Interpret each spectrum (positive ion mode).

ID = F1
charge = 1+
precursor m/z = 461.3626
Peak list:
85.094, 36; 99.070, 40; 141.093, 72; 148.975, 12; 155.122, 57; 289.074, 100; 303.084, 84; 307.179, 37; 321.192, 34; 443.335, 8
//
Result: Tentative composition C29H49O4+. This scan alone may not settle the call. Much of the strong signal is not assigned to this ion. Eluted at 26.8 min.

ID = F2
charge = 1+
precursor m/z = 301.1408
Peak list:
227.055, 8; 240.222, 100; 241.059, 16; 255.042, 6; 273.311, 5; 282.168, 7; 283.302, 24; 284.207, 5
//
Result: Tentative composition C16H22NaO4+. Another ion of the same compound would help confirm this. Eluted at 27.0 min.

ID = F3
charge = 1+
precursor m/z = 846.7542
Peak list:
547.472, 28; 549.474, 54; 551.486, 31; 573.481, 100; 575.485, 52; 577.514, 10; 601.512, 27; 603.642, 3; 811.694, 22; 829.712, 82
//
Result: Composition C53H100NO6+; not identified further. This scan alone may not settle the call. Eluted at 27.3 min.

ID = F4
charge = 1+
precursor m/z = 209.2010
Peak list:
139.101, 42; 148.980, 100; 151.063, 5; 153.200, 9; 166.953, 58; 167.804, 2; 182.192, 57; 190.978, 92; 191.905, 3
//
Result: Composition C13H25N2+; not identified further. This scan alone may not settle the call. Much of the strong signal is not assigned to this ion. Eluted at 27.4 min.

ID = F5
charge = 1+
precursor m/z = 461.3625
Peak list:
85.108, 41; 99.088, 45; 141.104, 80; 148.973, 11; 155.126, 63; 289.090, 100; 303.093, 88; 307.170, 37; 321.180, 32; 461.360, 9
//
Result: Composition C29H49O4+; not identified further. This scan alone may not settle the call. Much of the strong signal is not assigned to this ion. Eluted at 27.4 min.

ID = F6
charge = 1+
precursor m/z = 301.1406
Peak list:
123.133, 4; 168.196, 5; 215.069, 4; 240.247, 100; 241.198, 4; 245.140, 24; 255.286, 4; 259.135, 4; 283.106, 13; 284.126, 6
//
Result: Tentative composition C16H22NaO4+. This scan alone may not settle the call. Eluted at 27.5 min.

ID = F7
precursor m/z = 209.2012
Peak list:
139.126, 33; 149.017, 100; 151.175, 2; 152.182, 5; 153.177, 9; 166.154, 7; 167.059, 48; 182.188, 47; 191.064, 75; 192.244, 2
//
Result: Composition C13H25N2+; not identified further. This scan alone may not settle the call. Much of the strong signal is not assigned to this ion. Eluted at 27.7 min.

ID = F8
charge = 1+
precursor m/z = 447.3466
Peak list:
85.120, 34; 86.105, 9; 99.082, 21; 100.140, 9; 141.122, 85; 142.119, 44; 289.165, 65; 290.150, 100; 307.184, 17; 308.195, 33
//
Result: Tentative composition C28H47O4+. Much of the strong signal is not assigned to this ion. Eluted at 28.0 min.

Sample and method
Sample origin: Homo sapiens
Mass spectrometer: LTQ Velos ETD
Sample metadata: clinical group: reference population (no known metabolic disease); method: lipidomics LC-MS/MS positive mode; material: cerebrospinal fluid
Title: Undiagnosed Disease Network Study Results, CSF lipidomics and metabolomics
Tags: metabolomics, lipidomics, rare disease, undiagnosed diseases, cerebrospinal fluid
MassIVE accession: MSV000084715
